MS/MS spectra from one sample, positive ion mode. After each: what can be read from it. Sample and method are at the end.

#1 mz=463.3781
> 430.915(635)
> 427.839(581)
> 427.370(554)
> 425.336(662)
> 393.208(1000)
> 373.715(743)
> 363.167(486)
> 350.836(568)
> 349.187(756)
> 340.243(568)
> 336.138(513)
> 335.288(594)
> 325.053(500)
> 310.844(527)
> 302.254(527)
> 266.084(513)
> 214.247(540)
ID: Best ion formula, uncertain: C29H51O4+. This scan alone may not settle the call. Much of the strong signal is not assigned to this ion. It comes off at 561 s.

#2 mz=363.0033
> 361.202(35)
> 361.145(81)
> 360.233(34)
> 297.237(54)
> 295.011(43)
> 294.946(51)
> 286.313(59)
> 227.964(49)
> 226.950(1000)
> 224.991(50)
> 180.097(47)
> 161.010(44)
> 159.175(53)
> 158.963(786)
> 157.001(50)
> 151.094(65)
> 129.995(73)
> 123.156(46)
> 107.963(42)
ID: Likely inorganic or metal-containing ion. It comes off at 693 s.

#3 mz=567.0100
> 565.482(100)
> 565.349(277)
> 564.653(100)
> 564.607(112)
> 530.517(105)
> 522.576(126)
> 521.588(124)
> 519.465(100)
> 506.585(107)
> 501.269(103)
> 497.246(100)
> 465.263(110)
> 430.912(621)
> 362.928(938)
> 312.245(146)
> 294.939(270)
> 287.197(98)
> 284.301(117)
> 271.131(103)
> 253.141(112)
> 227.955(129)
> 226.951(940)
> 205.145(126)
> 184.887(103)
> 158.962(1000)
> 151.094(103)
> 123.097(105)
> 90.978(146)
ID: Likely inorganic or metal-containing ion. This scan alone may not settle the call. It comes off at 717 s.

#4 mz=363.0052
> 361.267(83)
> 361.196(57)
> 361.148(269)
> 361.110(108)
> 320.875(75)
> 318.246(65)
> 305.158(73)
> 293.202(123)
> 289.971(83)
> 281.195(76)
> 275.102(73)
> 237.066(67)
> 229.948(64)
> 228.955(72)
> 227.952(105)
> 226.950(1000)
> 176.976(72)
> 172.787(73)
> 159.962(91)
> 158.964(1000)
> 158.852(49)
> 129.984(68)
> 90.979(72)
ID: Likely inorganic or metal-containing ion. It comes off at 723 s.

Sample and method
Organism or sample type: Cyanobacteria
Acquired on: maXis
Study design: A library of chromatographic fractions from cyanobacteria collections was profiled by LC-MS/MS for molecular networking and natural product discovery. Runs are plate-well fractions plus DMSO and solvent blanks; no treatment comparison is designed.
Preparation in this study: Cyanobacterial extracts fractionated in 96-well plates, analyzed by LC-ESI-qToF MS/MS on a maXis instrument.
Method: LC-ESI-qToF MS/MS, maXis
Project: Cyanobacteria
